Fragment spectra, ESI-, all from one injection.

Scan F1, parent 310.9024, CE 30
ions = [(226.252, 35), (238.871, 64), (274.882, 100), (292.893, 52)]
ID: Likely inorganic or metal-containing ion. Retention 0.4 min.

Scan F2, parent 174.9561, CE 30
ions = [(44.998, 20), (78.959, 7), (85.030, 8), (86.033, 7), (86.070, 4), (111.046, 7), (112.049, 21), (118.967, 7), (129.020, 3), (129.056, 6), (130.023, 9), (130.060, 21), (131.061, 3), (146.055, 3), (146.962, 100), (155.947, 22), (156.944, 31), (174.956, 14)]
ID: Likely inorganic or metal-containing ion. A better scan would help confirm this. Retention 0.5 min.

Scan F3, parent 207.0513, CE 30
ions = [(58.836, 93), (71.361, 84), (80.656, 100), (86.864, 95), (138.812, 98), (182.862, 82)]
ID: Ion formula C7H11O7-; adduct and structure open. A better scan would help confirm this. Some main peaks are unassigned, so the spectrum may be mixed. Retention 0.5 min.

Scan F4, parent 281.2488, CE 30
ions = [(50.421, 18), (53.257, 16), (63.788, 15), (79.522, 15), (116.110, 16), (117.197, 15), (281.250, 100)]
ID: Ion formula C18H33O2-; adduct and structure open. A better scan would help confirm this. Retention 0.5 min.

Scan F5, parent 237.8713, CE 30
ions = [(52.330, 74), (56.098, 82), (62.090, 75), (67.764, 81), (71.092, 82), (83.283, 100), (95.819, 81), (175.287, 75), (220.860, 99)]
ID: Likely inorganic or metal-containing ion. A better scan would help confirm this. Retention 0.4 min.

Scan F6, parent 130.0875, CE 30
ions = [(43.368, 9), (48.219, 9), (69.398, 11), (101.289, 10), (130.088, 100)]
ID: Ion formula C6H12NO2-; adduct and structure open. A better scan would help confirm this. Retention 0.5 min.

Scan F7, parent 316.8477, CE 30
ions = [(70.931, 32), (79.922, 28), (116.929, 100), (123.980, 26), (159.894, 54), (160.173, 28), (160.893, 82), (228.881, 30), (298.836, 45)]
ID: Likely inorganic or metal-containing ion. Retention 0.5 min.

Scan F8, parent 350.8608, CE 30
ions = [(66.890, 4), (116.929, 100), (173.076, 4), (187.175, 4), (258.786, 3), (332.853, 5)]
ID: Likely inorganic or metal-containing ion. Retention 0.4 min.

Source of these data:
Sample origin: Chryseobacterium timonianum
Acquired on: Thermo Orbitrap Exploris 120
Study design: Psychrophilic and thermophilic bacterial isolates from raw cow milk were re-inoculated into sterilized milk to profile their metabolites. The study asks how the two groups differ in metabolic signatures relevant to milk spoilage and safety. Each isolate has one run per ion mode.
Sample: strain: isolate G5; material: sterilized milk culture; method: negative ion mode; treatment: psychrophilic isolate inoculated, 6.5 C for 10 days; group: psychrophile
Dataset: Community structure and metabolite profiles of psychrophiles and thermophiles in bovine raw milk from arid inland areas
